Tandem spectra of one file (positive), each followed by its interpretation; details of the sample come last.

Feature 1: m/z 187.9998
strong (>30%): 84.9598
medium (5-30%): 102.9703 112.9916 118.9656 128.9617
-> Likely inorganic or metal-containing ion. Estimated probability 0.65. Elutes at 0.8 min.

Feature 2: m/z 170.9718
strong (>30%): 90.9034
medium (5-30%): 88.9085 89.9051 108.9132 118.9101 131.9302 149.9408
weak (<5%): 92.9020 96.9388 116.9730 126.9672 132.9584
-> Likely inorganic or metal-containing ion. Estimated probability 0.65. Elutes at 12.3 min.

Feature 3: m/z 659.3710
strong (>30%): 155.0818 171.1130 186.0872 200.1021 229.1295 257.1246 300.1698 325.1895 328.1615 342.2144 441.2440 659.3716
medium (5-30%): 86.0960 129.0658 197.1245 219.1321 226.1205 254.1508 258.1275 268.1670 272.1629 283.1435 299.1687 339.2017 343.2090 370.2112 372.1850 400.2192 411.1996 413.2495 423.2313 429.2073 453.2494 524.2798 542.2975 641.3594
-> Losses from the precursor: H2O to 641.3594. Fragments with one fitting formula: 171.1130 C8H15N2O2+, 155.0818 C7H11N2O2+, 129.0658 C5H9N2O2+, 86.0960 C5H12N+. Commonly read as 86.0960 (leucine or isoleucine immonium), though other structures fit. Elutes at 3.4 min.

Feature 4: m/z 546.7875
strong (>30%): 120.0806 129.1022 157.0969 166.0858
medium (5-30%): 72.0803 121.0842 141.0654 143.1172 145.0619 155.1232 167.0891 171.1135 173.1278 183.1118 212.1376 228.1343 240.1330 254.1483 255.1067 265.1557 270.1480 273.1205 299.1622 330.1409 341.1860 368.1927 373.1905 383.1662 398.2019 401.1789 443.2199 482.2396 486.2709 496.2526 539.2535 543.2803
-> Fragments with one fitting formula: 141.0654 C6H9N2O2+, 129.1022 C6H13N2O+, 120.0806 C8H10N+, 72.0803 C4H10N+. Commonly read as 120.0806 (phenylalanine immonium), though other structures fit. Elutes at 4.2 min.

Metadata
Species: Acinonyx jubatus
Instrument: maXis
Time: DAY 7
Material: feces
Method: C18 positive ESI maXis
Health: healthy
Treatment: diet change to new meat diet
Data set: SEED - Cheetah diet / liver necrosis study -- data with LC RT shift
